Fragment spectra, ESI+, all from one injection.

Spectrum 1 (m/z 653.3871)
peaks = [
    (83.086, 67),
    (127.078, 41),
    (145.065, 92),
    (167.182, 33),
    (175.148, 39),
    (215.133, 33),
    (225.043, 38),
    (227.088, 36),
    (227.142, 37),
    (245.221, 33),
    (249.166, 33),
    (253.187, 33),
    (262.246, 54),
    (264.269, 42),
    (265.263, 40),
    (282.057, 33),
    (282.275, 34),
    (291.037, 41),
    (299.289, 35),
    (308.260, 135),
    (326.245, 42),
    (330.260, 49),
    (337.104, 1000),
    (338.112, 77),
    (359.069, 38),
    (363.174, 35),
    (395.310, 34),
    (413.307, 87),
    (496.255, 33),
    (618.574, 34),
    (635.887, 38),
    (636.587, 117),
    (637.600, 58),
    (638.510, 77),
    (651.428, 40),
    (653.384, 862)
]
Tentative composition C35H57O11+. A better scan would help confirm this. RT = 9.3 min

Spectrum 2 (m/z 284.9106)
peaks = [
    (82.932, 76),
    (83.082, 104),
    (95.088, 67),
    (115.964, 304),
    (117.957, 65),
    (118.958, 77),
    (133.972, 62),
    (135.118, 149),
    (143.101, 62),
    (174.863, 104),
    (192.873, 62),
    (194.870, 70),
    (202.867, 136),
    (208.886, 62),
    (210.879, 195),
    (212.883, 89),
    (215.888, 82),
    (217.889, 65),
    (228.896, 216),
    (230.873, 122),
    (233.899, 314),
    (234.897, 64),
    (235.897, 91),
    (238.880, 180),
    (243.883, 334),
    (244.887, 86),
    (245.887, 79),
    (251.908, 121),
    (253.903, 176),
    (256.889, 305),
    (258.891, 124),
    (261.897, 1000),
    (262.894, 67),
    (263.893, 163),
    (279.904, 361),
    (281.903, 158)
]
Likely inorganic or metal-containing ion. Confidence 0.65. RT = 9.3 min

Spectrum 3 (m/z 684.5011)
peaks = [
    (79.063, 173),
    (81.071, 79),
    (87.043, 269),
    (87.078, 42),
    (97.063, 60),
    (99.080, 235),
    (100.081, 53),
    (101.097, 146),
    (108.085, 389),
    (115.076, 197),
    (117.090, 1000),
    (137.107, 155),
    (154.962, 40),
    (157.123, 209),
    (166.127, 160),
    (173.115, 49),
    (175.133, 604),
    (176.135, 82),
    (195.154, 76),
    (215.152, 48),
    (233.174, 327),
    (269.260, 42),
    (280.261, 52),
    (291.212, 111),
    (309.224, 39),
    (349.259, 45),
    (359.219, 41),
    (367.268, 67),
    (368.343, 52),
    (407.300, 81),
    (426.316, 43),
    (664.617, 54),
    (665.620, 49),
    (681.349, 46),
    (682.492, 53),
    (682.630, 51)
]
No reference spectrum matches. No formula scored well. Small ions: 137.107 C8H13N2+, 115.076 C6H11O2+, 99.080 C6H11O+. RT = 9.3 min

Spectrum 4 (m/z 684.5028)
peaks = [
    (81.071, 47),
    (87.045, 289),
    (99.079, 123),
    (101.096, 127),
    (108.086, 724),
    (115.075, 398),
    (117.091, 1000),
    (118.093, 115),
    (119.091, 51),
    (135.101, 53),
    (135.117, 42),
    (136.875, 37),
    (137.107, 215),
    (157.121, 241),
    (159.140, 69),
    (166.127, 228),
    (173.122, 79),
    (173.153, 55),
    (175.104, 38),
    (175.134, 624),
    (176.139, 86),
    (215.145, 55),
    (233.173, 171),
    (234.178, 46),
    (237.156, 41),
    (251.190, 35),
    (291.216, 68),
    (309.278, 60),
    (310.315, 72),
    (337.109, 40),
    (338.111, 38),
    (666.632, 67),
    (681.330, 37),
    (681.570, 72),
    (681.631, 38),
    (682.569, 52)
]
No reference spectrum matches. No formula scored well. Small ions: 173.153 C10H21O2+, 137.107 C8H13N2+, 135.101 C6H15O3+, 117.091 C6H13O2+, 115.075 C6H11O2+, 101.096 C6H13O+. RT = 9.3 min

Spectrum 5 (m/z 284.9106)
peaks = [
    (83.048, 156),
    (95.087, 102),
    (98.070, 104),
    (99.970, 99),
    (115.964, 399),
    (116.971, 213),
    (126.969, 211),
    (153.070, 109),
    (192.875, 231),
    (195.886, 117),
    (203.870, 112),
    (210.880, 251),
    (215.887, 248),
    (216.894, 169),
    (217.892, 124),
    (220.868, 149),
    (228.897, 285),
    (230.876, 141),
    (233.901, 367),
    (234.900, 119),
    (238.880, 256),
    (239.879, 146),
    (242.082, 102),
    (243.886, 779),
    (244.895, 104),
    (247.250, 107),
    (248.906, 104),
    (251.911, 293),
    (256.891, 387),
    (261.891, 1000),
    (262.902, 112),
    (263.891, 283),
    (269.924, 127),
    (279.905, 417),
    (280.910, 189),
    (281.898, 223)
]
Likely inorganic or metal-containing ion. Confidence 0.65. RT = 9.3 min

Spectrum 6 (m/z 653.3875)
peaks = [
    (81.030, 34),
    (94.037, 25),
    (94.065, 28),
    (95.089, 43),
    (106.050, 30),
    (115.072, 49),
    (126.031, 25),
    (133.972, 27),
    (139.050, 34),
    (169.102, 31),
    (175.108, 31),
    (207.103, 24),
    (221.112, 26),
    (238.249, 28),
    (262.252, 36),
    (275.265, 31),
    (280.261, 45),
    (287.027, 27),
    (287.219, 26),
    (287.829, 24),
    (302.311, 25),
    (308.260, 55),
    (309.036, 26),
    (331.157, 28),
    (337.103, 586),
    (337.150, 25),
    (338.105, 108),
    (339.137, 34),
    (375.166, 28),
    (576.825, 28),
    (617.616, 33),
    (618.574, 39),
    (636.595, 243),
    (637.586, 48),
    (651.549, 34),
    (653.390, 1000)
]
Tentative composition C35H57O11+. A better scan would help confirm this. RT = 9.3 min

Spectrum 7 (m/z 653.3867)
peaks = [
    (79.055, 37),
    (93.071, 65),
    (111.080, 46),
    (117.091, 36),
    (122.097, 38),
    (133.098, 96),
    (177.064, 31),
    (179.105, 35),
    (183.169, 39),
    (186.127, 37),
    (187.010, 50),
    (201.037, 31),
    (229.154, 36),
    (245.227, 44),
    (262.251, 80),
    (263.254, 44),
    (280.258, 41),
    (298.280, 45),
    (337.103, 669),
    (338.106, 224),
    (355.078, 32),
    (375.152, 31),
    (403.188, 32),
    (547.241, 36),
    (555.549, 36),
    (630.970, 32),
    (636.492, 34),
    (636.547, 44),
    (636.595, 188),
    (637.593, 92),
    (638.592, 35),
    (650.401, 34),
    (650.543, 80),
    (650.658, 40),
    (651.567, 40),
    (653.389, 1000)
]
Tentative composition C35H57O11+. A better scan would help confirm this. RT = 9.3 min

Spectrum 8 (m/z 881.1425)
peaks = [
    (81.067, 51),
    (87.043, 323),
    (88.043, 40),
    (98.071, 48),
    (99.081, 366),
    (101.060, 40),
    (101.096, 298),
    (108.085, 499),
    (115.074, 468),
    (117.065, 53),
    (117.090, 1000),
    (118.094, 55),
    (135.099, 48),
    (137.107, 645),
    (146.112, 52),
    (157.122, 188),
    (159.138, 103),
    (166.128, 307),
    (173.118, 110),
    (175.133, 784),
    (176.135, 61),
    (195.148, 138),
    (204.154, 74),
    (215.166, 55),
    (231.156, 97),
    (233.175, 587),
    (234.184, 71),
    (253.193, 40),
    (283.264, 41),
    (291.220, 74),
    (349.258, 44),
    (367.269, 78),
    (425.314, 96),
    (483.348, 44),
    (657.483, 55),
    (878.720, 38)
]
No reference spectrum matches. No formula scored well. Small ions: 159.138 C9H19O2+, 157.122 C9H17O2+, 137.107 C8H13N2+, 117.065 C4H9N2O2+, 101.096 C6H13O+, 99.081 C6H11O+, 87.043 C4H7O2+. RT = 9.4 min

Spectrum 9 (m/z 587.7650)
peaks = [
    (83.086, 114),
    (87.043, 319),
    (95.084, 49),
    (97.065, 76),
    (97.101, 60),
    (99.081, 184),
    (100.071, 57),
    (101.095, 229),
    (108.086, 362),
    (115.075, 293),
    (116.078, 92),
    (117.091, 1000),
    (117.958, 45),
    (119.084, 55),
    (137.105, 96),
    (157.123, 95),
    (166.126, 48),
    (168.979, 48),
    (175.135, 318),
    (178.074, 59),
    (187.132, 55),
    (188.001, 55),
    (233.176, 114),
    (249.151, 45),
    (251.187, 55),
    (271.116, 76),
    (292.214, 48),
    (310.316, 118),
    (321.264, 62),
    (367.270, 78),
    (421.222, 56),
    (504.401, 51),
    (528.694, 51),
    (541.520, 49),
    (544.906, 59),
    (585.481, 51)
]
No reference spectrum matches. No formula scored well. Small ions: 117.091 C6H13O2+, 115.075 C6H11O2+, 97.101 C7H13+, 97.065 C6H9O+, 83.086 C6H11+. RT = 9.4 min

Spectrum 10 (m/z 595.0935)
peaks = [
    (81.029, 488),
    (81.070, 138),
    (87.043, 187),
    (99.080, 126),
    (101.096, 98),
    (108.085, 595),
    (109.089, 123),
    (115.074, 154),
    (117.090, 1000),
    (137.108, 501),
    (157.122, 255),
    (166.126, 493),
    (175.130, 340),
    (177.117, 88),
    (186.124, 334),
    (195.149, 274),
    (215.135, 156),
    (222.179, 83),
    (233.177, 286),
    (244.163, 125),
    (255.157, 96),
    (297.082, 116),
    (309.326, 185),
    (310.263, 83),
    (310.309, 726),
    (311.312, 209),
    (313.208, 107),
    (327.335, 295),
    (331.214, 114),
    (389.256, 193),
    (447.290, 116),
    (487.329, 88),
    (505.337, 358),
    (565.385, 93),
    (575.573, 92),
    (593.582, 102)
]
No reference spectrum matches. No formula scored well. Small ions: 157.122 C9H17O2+, 101.096 C6H13O+, 87.043 C4H7O2+, 81.070 C6H9+. RT = 9.4 min

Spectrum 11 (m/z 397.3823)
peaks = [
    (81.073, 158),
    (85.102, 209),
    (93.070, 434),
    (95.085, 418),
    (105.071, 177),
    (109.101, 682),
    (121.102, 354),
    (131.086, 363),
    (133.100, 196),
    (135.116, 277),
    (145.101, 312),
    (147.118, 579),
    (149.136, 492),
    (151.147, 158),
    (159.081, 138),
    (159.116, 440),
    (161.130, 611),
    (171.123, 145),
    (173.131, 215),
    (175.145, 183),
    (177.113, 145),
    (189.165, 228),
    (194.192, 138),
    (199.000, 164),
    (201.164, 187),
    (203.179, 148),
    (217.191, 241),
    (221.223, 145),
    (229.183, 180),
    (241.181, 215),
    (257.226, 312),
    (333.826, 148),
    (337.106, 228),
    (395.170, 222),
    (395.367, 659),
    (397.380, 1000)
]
Tentative composition C29H49+. RT = 9.4 min

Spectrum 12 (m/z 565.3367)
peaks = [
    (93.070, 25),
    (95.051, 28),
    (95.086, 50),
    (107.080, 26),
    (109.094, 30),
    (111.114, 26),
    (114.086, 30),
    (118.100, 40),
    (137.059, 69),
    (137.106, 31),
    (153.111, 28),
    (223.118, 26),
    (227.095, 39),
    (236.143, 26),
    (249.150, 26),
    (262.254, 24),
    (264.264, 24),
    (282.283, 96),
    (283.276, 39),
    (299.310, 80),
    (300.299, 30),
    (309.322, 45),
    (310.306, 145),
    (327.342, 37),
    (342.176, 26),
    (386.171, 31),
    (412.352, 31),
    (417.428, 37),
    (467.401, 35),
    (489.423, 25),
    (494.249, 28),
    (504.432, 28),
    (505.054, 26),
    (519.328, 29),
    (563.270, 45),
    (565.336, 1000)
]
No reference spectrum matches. No formula scored well. Mass differences fit CH2O2 to 519.328. Small ions: 137.106 C8H13N2+, 107.080 C3H11N2O2+, 93.070 C7H9+. RT = 9.4 min

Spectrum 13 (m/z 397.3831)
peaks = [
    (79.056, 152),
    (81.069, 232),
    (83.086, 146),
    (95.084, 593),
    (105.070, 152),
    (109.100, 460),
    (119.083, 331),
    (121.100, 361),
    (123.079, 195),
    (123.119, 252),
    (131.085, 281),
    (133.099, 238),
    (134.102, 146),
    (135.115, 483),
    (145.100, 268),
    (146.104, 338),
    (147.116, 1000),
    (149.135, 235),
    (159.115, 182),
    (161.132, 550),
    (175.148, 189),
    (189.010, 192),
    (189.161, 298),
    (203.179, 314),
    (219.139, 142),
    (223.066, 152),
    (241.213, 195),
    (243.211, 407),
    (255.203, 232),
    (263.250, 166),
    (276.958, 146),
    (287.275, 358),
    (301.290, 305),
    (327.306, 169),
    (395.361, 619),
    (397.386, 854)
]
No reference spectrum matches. No formula scored well. Small ions: 161.132 C12H17+, 147.116 C11H15+, 145.100 C11H13+, 131.085 C10H11+, 121.100 C9H13+, 109.100 C8H13+. RT = 9.4 min

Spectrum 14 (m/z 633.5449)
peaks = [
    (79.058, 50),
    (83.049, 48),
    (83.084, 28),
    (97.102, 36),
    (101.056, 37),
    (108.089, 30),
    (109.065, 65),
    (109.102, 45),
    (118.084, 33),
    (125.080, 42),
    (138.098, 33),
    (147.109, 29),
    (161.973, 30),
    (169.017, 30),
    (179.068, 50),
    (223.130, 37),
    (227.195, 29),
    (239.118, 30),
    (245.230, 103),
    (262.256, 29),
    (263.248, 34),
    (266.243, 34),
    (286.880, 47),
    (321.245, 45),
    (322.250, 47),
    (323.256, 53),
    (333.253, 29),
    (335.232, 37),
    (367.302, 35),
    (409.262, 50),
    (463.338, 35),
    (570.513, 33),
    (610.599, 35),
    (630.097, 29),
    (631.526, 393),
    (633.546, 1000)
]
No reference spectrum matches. No formula scored well. Small ions: 109.102 C8H13+, 109.065 C7H9O+, 83.049 C5H7O+. RT = 9.5 min

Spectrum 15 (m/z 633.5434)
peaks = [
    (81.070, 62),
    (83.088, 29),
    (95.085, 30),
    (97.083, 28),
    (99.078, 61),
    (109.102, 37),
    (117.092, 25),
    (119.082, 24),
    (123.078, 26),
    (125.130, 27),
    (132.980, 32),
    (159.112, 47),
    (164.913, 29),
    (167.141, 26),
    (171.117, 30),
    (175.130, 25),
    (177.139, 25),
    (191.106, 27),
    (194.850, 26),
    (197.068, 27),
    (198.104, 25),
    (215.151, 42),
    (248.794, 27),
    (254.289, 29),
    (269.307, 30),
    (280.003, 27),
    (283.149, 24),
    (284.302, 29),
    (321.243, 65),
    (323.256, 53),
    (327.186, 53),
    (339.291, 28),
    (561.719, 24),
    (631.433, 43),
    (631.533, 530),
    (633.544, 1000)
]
Tentative composition C38H74NaO5+. A better scan would help confirm this. RT = 9.5 min

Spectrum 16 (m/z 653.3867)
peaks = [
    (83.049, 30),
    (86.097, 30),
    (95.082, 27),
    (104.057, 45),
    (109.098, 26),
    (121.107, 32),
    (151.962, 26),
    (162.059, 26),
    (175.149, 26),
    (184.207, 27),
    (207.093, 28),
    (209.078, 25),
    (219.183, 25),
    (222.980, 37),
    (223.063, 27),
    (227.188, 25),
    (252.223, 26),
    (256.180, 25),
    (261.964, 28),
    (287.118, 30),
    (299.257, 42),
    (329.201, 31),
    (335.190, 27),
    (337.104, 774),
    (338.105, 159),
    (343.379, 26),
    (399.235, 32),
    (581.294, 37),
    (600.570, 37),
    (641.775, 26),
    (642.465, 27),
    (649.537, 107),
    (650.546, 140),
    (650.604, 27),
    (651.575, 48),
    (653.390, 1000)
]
Tentative composition C35H57O11+. A better scan would help confirm this. RT = 9.5 min

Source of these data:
Species: Homo sapiens
Mass spectrometer: maXis
Sample: extract: ethanol extraction; recent antibiotic use: <1 month; material: stool
Title: CMI - UVA Fecal Metabolomics 10.11.2018
